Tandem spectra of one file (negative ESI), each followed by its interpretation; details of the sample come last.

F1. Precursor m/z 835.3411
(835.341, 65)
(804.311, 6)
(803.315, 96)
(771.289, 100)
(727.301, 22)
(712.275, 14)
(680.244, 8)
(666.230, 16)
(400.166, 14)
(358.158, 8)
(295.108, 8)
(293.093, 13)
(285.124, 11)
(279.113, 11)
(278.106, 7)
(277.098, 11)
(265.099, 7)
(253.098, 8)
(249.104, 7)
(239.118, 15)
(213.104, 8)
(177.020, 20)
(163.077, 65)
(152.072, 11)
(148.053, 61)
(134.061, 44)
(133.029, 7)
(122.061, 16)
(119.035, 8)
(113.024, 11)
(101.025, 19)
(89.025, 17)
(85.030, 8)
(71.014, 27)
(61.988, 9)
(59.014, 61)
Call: Ion formula probably C42H51N4O14-. Energy setting: 27.5.
Peak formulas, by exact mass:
- 59.014 C2H3O2-
- 71.014 C3H3O2-
- 85.030 C4H5O2-
- 89.025 C3H5O3-
- 101.025 C4H5O3-
- 113.024 C5H5O3-
- 119.035 C4H7O4-
- 122.061 C7H8NO-
- 133.029 C8H5O2-
- 134.061 C8H8NO-
- 148.053 C9H8O2-•
- 152.072 C8H10NO2-
- 163.077 C10H11O2-
- 177.020 C9H5O4-
- 213.104 C13H13N2O-
- 239.118 C15H15N2O-
- 249.104 C16H13N2O-
- 253.098 C15H13N2O2-
- 265.099 C16H13N2O2-
- 277.098 C17H13N2O2-
- 279.113 C14H17NO5-•
- 285.124 C16H17N2O3-
- 293.093 C17H13N2O3-
- 295.108 C17H15N2O3-
- 358.158 C22H20N3O2-
- 400.166 C24H22N3O3-
- 666.230 C33H36N3O12- (C9H15NO2 lost)
- 771.289 C40H43N4O12- (C2H8O2 lost)
- 803.315 C41H47N4O13- (CH4O lost)
- 835.341 precursor

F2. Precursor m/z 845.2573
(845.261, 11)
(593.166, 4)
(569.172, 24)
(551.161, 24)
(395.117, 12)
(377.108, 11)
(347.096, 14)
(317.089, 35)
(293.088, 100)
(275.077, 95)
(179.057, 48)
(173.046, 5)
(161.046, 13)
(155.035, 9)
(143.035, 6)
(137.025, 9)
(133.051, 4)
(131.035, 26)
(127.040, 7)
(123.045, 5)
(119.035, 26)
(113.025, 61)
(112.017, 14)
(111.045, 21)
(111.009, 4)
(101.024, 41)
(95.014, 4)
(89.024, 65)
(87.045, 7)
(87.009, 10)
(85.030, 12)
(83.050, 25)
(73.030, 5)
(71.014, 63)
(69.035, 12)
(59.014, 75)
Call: Fragments with one fitting formula: 155.035 C7H7O4-, 113.025 C5H5O3-, 111.045 C6H7O2-, 101.024 C4H5O3-, 89.024 C3H5O3-, 87.045 C4H7O2-, 87.009 C3H3O3-, 85.030 C4H5O2-, 83.050 C5H7O-, 73.030 C3H5O2-, 71.014 C3H3O2-, 69.035 C4H5O-, 59.014 C2H3O2-. No confident formula. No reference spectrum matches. Energy setting: 27.5.

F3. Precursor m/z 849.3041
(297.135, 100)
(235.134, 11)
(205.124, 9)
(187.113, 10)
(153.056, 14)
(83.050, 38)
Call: Fragments with one fitting formula: 153.056 C8H9O3-, 83.050 C5H7O-. No confident formula. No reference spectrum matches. Energy setting: 27.5.

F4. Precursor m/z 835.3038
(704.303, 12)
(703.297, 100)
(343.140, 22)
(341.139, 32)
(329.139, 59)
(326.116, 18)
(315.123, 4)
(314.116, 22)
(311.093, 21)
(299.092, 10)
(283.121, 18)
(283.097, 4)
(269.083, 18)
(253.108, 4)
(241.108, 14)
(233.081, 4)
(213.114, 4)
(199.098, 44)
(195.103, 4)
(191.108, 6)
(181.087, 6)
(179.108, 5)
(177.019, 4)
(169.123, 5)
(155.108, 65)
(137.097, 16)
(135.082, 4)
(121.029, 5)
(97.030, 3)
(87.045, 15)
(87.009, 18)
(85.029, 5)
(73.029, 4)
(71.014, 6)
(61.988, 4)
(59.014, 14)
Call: Fragments with one fitting formula: 155.108 C9H15O2-, 137.097 C9H13O-, 87.045 C4H7O2-, 87.009 C3H3O3-, 71.014 C3H3O2-, 59.014 C2H3O2-. No confident formula. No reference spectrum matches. Energy setting: 27.5.

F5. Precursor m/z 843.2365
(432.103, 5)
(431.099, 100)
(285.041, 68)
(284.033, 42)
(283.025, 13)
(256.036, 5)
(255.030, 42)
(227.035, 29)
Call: C40H43O20-; most likely C40H44O20 as [M-H]-. No structure assigned. Likely class: Flavonoids. Energy setting: 27.5.
Peak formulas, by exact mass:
- 227.035 C13H7O4-
- 284.033 C15H8O6-•
- 285.041 C15H9O6-
- 431.099 C21H19O10-

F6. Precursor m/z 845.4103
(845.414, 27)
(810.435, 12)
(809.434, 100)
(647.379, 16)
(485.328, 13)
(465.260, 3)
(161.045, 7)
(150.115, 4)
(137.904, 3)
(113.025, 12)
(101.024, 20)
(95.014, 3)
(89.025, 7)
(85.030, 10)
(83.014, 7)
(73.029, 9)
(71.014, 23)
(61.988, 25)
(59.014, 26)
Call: Ion formula probably C42H66ClO15-. Energy setting: 27.5.
Peak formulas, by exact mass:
- 59.014 C2H3O2-
- 71.014 C3H3O2-
- 73.029 C3H5O2-
- 83.014 C4H3O2-
- 85.030 C4H5O2-
- 89.025 C3H5O3-
- 101.024 C4H5O3-
- 113.025 C5H5O3-
- 161.045 C6H9O5-
- 485.328 C30H45O5-
- 809.434 C42H65O15- (HCl lost)
- 845.414 precursor

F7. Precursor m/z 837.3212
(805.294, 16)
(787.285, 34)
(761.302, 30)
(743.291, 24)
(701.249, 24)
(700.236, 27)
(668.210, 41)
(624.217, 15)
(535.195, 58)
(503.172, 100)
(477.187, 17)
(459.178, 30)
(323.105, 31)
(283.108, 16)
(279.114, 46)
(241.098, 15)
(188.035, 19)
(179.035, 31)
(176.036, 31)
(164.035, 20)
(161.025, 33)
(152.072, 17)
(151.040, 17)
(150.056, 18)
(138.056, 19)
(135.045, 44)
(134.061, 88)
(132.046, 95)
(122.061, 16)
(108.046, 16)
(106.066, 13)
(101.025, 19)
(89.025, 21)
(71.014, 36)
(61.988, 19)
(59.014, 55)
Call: Mass differences fit CH4O to 805.294. Fragments with one fitting formula: 138.056 C7H8NO2-, 122.061 C7H8NO-, 108.046 C6H6NO-, 106.066 C7H8N-, 101.025 C4H5O3-, 89.025 C3H5O3-, 71.014 C3H3O2-, 59.014 C2H3O2-. No confident formula. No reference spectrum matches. Energy setting: 27.5.

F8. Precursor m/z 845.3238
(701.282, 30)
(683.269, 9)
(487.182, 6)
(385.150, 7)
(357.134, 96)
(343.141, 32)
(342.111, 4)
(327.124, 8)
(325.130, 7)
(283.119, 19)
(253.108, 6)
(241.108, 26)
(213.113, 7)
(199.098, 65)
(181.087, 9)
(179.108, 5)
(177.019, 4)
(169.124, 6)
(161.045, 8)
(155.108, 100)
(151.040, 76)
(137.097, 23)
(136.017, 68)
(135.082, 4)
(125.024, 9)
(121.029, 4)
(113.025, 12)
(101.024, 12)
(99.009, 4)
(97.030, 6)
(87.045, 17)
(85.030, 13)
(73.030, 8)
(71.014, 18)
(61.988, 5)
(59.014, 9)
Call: Fragments with one fitting formula: 169.124 C10H17O2-, 155.108 C9H15O2-, 137.097 C9H13O-, 113.025 C5H5O3-, 101.024 C4H5O3-, 97.030 C5H5O2-, 87.045 C4H7O2-, 85.030 C4H5O2-, 73.030 C3H5O2-, 71.014 C3H3O2-, 59.014 C2H3O2-. No confident formula. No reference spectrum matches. Energy setting: 27.5.

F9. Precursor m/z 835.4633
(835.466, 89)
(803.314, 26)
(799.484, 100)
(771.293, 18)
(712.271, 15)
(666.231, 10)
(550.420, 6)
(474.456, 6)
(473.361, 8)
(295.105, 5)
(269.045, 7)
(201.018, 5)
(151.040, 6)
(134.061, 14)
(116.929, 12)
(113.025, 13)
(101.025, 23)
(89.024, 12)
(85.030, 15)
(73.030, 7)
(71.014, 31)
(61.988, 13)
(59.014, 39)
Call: Fragments with one fitting formula: 113.025 C5H5O3-, 101.025 C4H5O3-, 89.024 C3H5O3-, 85.030 C4H5O2-, 73.030 C3H5O2-, 71.014 C3H3O2-, 59.014 C2H3O2-. No confident formula. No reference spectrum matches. Energy setting: 27.5.

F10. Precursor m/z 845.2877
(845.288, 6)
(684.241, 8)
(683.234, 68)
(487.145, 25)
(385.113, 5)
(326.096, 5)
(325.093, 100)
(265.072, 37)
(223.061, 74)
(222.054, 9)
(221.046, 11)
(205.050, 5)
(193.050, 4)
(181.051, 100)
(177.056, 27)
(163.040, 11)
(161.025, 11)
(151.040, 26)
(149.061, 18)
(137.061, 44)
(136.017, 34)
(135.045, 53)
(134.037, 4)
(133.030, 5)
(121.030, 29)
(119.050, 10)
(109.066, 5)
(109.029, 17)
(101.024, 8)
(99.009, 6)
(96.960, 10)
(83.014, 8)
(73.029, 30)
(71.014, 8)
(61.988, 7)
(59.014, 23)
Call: Ion formula probably C41H49O19-. Energy setting: 27.5.
Peak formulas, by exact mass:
- 59.014 C2H3O2-
- 71.014 C3H3O2-
- 73.029 C3H5O2-
- 83.014 C4H3O2-
- 99.009 C4H3O3-
- 101.024 C4H5O3-
- 109.029 C6H5O2-
- 109.066 C7H9O-
- 119.050 C8H7O-
- 121.030 C7H5O2-
- 133.030 C8H5O2-
- 135.045 C8H7O2-
- 136.017 C7H4O3-•
- 137.061 C8H9O2-
- 149.061 C9H9O2-
- 151.040 C8H7O3-
- 161.025 C9H5O3-
- 163.040 C9H7O3-
- 177.056 C10H9O3-
- 181.051 C9H9O4-
- 205.050 C11H9O4-
- 221.046 C11H9O5-
- 223.061 C11H11O5-
- 265.072 C13H13O6-
- 325.093 C15H17O8-
- 385.113 C17H21O10-
- 487.145 C21H27O13-
- 683.234 C35H39O14- (C6H10O5 lost)
- 845.288 precursor

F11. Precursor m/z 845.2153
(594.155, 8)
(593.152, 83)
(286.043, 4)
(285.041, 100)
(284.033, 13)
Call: C39H41O21-; most likely C37H38O19 as [M+CH3COO]-. No structure assigned. Likely class: Flavonoids. Energy setting: 27.5.
Peak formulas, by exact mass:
- 284.033 C15H8O6-•
- 285.041 C15H9O6-
- 593.152 C27H29O15-

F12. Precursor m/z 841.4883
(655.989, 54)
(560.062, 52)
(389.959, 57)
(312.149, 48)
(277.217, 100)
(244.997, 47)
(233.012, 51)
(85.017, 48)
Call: Ion formula probably C44H74O13P-. Much of the strong signal is not assigned to this ion. Energy setting: 27.5.

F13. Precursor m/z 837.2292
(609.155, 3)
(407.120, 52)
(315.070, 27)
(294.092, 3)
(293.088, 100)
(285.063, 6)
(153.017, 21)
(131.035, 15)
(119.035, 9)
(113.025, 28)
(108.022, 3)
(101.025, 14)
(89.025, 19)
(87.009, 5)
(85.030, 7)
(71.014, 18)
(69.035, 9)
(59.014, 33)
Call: Fragments with one fitting formula: 113.025 C5H5O3-, 101.025 C4H5O3-, 89.025 C3H5O3-, 87.009 C3H3O3-, 85.030 C4H5O2-, 71.014 C3H3O2-, 69.035 C4H5O-, 59.014 C2H3O2-. No confident formula. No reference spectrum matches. Energy setting: 27.5.

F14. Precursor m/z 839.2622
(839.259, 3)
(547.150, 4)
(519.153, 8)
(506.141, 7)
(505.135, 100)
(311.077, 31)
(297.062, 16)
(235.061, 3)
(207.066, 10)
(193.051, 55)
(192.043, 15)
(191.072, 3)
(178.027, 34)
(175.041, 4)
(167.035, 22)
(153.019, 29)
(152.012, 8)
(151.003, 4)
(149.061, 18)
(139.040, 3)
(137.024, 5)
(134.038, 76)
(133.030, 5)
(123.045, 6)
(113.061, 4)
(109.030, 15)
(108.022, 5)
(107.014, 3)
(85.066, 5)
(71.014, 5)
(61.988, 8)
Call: C38H47O21-; most likely C38H48O21 as [M-H]-. No structure assigned. Energy setting: 27.5.
Peak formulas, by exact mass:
- 71.014 C3H3O2-
- 85.066 C5H9O-
- 109.030 C6H5O2-
- 123.045 C7H7O2-
- 133.030 C8H5O2-
- 134.038 C8H6O2-•
- 137.024 C7H5O3-
- 149.061 C9H9O2-
- 153.019 C7H5O4-
- 167.035 C8H7O4-
- 175.041 C10H7O3-
- 178.027 C9H6O4-•
- 192.043 C10H8O4-•
- 193.051 C10H9O4-
- 207.066 C11H11O4-
- 297.062 C13H13O8-
- 311.077 C14H15O8-
- 505.135 C24H25O12-
- 519.153 C25H27O12-
- 839.259 precursor

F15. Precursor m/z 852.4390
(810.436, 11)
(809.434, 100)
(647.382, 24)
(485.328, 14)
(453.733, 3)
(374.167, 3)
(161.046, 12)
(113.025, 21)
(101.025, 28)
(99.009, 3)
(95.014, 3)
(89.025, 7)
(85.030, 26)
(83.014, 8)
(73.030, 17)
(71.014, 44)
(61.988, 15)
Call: Ion formula probably C43H66NO16-. Energy setting: 27.5.
Peak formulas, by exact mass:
- 71.014 C3H3O2-
- 73.030 C3H5O2-
- 83.014 C4H3O2-
- 85.030 C4H5O2-
- 89.025 C3H5O3-
- 101.025 C4H5O3-
- 113.025 C5H5O3-
- 161.046 C6H9O5-
- 485.328 C30H45O5-
- 647.382 C36H55O10-
- 809.434 C42H65O15- (HNCO lost)

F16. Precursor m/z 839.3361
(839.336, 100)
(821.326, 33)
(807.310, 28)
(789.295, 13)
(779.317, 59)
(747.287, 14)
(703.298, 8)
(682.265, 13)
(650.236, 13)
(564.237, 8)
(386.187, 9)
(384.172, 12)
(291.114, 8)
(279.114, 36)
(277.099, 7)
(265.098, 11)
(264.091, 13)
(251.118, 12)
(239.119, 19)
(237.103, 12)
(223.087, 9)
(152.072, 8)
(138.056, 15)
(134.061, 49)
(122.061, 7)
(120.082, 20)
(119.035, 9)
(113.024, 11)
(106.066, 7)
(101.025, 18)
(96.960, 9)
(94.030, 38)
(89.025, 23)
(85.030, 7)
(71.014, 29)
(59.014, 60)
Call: Ion formula probably C41H51N4O15-. Energy setting: 27.5.
Peak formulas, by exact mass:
- 59.014 C2H3O2-
- 71.014 C3H3O2-
- 85.030 C4H5O2-
- 89.025 C3H5O3-
- 94.030 C5H4NO-
- 101.025 C4H5O3-
- 106.066 C7H8N-
- 113.024 C5H5O3-
- 119.035 C4H7O4-
- 120.082 C8H10N-
- 122.061 C7H8NO-
- 134.061 C8H8NO-
- 138.056 C7H8NO2-
- 152.072 C8H10NO2-
- 223.087 C14H11N2O-
- 237.103 C15H13N2O-
- 239.119 C15H15N2O-
- 251.118 C16H15N2O-
- 264.091 C16H12N2O2-•
- 265.098 C16H13N2O2-
- 279.114 C17H15N2O2-
- 291.114 C18H15N2O2-
- 384.172 C24H22N3O2-
- 386.187 C24H24N3O2-
- 650.236 C33H36N3O11- (C8H15NO4 lost)
- 747.287 C38H43N4O12- (C3H8O3 lost)
- 779.317 C39H47N4O13- (C2H4O2 lost)
- 807.310 C40H47N4O14- (CH4O lost)
- 821.326 C41H49N4O14- (H2O lost)
- 839.336 precursor

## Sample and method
Source given for the study: Clematis chinensis
Mass spectrometer: Q Exactive
Dataset: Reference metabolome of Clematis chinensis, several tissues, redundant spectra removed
